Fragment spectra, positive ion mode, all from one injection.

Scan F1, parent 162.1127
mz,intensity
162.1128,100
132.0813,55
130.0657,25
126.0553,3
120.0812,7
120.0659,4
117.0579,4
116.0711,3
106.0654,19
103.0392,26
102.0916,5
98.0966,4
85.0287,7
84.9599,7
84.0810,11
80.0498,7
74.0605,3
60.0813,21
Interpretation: Composition C7H16NO3+; not identified further. RT = 51 s

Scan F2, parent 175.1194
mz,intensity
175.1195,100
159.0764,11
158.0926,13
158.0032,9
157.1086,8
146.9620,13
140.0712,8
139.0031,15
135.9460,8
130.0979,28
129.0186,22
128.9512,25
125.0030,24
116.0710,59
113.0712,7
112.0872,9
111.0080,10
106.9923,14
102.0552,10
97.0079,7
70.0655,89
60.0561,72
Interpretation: Likely Arginine, NC(N)=NCCCC(N)C(=O)O (C6H14N4O2, [M+H]+). Class: Carboxylic acids and derivatives. RT = 59 s.
Fragment ions: m/z 70.0655 C4H8N+; m/z 102.0552 C4H8NO2+ (piece *CCC(N)C(=O)O); m/z 112.0872 C5H10N3+ (loss of CH5NO2); m/z 113.0712 C5H9N2O+ (loss of CH6N2O); m/z 116.0710 C5H10NO2+ (piece *CCCC(N)C(=O)O); m/z 130.0979 C5H12N3O+ (loss of CH3NO); m/z 157.1086 C6H13N4O+ (loss of H2O); m/z 158.0926 C6H12N3O2+ (loss of NH3); m/z 175.1195 precursor
Possible structures for C6H14N4O2 [M+H]+ (probability): Arginine, NC(N)=NCCCC(N)C(=O)O 0.85; none of these 0.15

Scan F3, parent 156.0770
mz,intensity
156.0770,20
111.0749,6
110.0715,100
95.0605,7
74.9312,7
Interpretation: Likely histidine, NC(Cc1c[nH]cn1)C(=O)O (C6H9N3O2, [M+H]+). Class: Carboxylic acids and derivatives. RT = 41 s.
Fragment ions: m/z 95.0605 C5H7N2+ (loss of CH3NO2); m/z 110.0715 C5H8N3+ histidine immonium; m/z 156.0770 precursor
Possible structures for C6H9N3O2 [M+H]+ (probability): histidine, NC(Cc1c[nH]cn1)C(=O)O 0.77; none of these 0.23

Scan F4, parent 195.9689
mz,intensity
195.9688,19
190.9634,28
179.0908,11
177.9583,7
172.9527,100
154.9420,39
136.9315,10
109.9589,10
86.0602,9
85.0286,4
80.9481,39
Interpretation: Reads as inorganic or metal-containing ion. RT = 46 s

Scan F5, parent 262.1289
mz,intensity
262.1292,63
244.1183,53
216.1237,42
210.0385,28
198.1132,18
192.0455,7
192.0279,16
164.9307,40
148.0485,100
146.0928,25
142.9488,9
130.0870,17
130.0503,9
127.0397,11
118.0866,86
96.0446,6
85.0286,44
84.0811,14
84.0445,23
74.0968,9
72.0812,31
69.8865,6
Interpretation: Tentative composition C11H20NO6+. Class: Carboxylic acids and derivatives. RT = 51 s.
Fragment ions: m/z 72.0812 C4H10N+; m/z 74.0968 C4H12N+; m/z 84.0445 C4H6NO+; m/z 84.0811 C5H10N+; m/z 85.0286 C4H5O2+; m/z 96.0446 C5H6NO+; m/z 118.0866 C5H12NO2+; m/z 127.0397 C6H7O3+; m/z 130.0503 C5H8NO3+; m/z 130.0870 C6H12NO2+; m/z 198.1132 C10H16NO3+ (loss of CH2O2 + H2O); m/z 216.1237 C10H18NO4+ (loss of CH2O2); m/z 244.1183 C11H18NO5+ (loss of H2O); m/z 262.1292 precursor

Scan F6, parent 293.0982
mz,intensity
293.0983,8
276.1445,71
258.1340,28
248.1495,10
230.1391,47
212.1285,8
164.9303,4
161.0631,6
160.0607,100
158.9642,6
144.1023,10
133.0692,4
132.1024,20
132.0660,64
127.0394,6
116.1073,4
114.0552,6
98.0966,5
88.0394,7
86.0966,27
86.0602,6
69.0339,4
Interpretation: Likely EDTA, O=C(O)CN(CCN(CC(=O)O)CC(=O)O)CC(=O)O (C10H16N2O8, [M+H]+). Class: Carboxylic acids and derivatives. RT = 53 s.
Fragment ions: m/z 69.0339 C4H5O+; m/z 86.0602 C4H8NO+; m/z 86.0966 C5H12N+; m/z 88.0394 C3H6NO2+; m/z 98.0966 C6H12N+; m/z 114.0552 C5H8NO2+; m/z 116.1073 C6H14NO+; m/z 127.0394 C6H7O3+; m/z 132.0660 C5H10NO3+; m/z 132.1024 C6H14NO2+; m/z 144.1023 C7H14NO2+; m/z 160.0607 C6H10NO4+ (piece *CCN(CC(=O)O)CC(=O)O); m/z 293.0983 precursor
Possible structures for C10H16N2O8 [M+H]+ (probability): EDTA, O=C(O)CN(CCN(CC(=O)O)CC(=O)O)CC(=O)O 0.84; none of these 0.16

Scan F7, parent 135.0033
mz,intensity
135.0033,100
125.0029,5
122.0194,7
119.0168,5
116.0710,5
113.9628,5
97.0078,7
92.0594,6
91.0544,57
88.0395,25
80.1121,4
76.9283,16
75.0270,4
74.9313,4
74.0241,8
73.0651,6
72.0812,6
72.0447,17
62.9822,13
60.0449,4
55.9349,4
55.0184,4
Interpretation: No confident formula. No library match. RT = 48 s

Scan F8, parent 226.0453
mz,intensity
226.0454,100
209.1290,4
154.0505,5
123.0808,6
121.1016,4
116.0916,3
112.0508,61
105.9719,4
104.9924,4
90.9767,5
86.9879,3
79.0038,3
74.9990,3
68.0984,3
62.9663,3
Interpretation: Fragments with one fitting formula: 154.0505 C7H8NO3+, 112.0508 C4H6N3O+. No confident formula. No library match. RT = 58 s

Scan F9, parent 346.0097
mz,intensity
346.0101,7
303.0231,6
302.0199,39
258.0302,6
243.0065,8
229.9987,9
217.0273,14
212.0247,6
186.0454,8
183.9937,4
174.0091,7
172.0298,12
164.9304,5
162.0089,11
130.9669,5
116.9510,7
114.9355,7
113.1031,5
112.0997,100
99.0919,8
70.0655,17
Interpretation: Losses from the precursor: CO2 to 302.0199. Fragments with one fitting formula: 99.0919 C5H11N2+, 70.0655 C4H8N+. Commonly read as 70.0655 (proline immonium), though other structures fit. No confident formula. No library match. RT = 56 s

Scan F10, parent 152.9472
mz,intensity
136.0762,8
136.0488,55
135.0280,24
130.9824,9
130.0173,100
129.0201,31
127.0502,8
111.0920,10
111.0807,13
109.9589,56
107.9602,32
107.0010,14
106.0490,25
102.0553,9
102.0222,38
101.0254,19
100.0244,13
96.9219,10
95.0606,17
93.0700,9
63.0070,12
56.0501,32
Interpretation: No confident formula. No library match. RT = 47 s

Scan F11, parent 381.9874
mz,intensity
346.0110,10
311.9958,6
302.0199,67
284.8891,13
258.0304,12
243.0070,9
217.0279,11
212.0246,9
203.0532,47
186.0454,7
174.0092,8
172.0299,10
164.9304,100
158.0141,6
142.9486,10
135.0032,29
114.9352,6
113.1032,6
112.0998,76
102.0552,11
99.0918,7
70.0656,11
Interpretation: Fragments with one fitting formula: 102.0552 C4H8NO2+, 99.0918 C5H11N2+, 70.0656 C4H8N+. No confident formula. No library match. RT = 47 s

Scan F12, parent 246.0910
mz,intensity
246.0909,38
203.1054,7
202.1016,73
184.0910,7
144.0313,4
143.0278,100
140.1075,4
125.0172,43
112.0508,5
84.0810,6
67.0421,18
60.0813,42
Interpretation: Likely formula C9H16N3O3S ([M]+, ion C9H16N3O3S+). RT = 41 s.
Fragment ions: m/z 60.0813 C3H10N+; m/z 84.0810 C5H10N+; m/z 112.0508 C4H6N3O+; m/z 125.0172 C5H5N2S+; m/z 140.1075 C8H14NO+; m/z 143.0278 C5H7N2OS+; m/z 184.0910 C8H14N3S+ (loss of CH2O3); m/z 202.1016 C8H16N3OS+ (loss of CO2); m/z 246.0909 precursor

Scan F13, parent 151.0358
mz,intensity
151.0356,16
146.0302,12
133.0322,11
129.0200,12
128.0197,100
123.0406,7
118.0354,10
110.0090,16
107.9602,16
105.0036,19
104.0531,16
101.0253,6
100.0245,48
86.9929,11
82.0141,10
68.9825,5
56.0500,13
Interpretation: Likely magnesium adduct ion: MgC5H7N2O2+. RT = 59 s

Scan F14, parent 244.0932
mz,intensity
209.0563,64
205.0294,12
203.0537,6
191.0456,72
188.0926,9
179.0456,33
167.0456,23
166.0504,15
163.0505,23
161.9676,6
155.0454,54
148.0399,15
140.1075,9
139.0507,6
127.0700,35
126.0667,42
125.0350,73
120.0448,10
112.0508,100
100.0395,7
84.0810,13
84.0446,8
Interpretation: Tentatively NCC1OC(c2c[nH]c(=O)[nH]c2=O)C(O)C1O or a related isomer (C9H13N3O5, [M+H]+). RT = 51 s.
Fragment ions: m/z 84.0446 C4H6NO+; m/z 84.0810 C5H10N+; m/z 100.0395 C4H6NO2+; m/z 112.0508 C4H6N3O+; m/z 120.0448 C7H6NO+; m/z 125.0350 C5H5N2O2+; m/z 126.0667 C5H8N3O+; m/z 139.0507 C6H7N2O2+; m/z 140.1075 C8H14NO+; m/z 148.0399 C8H6NO2+ (loss of CH8N2O3); m/z 155.0454 C6H7N2O3+ (loss of C3H7NO2); m/z 163.0505 C8H7N2O2+ (loss of CH7NO3); m/z 166.0504 C8H8NO3+ (loss of CH6N2O2); m/z 167.0456 C7H7N2O3+ (loss of C2H7NO2); m/z 179.0456 C8H7N2O3+ (loss of CH7NO2); m/z 188.0926 C8H14NO4+ (loss of CN2O); m/z 191.0456 C9H7N2O3+ (loss of 2 H2O + NH3); m/z 209.0563 C9H9N2O4+ (loss of H2O + NH3)
Possible structures for C9H13N3O5 [M+H]+ (probability): NCC1OC(c2c[nH]c(=O)[nH]c2=O)C(O)C1O 0.32; O=c1[nH]cc(C2NC(CO)C(O)C2O)c(=O)[nH]1 0.10; none of these 0.58

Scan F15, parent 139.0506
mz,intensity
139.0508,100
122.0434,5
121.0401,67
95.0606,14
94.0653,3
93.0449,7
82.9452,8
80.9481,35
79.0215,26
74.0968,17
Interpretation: Likely Urocanic acid, O=C(O)C=Cc1cnc[nH]1 (C6H6N2O2, [M+H]+). RT = 43 s

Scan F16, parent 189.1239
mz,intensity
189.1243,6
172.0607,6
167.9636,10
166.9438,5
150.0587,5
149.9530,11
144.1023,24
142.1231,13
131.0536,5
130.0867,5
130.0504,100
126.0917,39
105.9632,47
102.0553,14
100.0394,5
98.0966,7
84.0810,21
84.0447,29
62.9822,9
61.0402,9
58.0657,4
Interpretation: Likely formula C8H16N2O3 ([M+H]+, ion C8H17N2O3+). Class: Carboxylic acids and derivatives. RT = 51 s.
Fragment ions: m/z 58.0657 C3H8N+; m/z 84.0447 C4H6NO+; m/z 84.0810 C5H10N+; m/z 98.0966 C6H12N+ (loss of C2H5NO3); m/z 100.0394 C4H6NO2+ (loss of C4H11NO); m/z 102.0553 C4H8NO2+ (loss of C4H9NO); m/z 126.0917 C7H12NO+ (loss of CH5NO2); m/z 130.0504 C5H8NO3+ (loss of C3H9N); m/z 130.0867 C6H12NO2+ (loss of C2H5NO); m/z 144.1023 C7H14NO2+ (loss of CH3NO); m/z 189.1243 precursor

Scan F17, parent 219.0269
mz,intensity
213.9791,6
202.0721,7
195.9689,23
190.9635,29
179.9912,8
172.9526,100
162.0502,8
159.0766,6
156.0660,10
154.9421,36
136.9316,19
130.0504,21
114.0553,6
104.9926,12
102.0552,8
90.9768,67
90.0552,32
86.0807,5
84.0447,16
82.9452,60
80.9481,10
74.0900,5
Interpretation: Reads as inorganic or metal-containing ion. RT = 48 s

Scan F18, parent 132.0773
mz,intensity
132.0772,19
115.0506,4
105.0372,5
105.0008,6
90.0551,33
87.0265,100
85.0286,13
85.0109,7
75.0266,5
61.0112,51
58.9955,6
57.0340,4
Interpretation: Composition C4H10N3O2+; not identified further. Some main peaks are unassigned, so the spectrum may be mixed. RT = 50 s

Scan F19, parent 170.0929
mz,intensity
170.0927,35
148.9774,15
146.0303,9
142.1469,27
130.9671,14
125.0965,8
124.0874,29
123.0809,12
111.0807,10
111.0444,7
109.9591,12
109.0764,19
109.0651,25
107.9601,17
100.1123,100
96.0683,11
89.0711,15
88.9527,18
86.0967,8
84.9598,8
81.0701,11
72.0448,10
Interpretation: Composition C7H12N3O2+; not identified further. Some main peaks are unassigned, so the spectrum may be mixed. RT = 50 s

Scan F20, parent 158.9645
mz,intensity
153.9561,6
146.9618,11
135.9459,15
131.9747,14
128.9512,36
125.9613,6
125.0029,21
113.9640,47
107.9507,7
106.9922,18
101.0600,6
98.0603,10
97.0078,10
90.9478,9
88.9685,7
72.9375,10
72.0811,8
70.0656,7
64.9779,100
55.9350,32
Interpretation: Reads as inorganic or metal-containing ion. RT = 53 s

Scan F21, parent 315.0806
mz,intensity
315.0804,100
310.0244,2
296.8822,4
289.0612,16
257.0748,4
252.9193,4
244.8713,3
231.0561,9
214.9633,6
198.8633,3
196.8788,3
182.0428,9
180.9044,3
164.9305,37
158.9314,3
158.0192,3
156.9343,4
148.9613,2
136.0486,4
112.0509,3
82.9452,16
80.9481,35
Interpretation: Tentative composition C10H16N2NaO8+. Some main peaks are unassigned, so the spectrum may be mixed. RT = 44 s

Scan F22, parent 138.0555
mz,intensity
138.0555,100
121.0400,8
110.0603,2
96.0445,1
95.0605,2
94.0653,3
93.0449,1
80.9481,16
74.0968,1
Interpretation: Tentative composition C7H8NO2+. RT = 40 s

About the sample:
Organism or sample type: Rattus norvegicus
Acquired on: Q Exactive
Run details: sex: male
Study: Nicotine Feeding Response Metabolomics
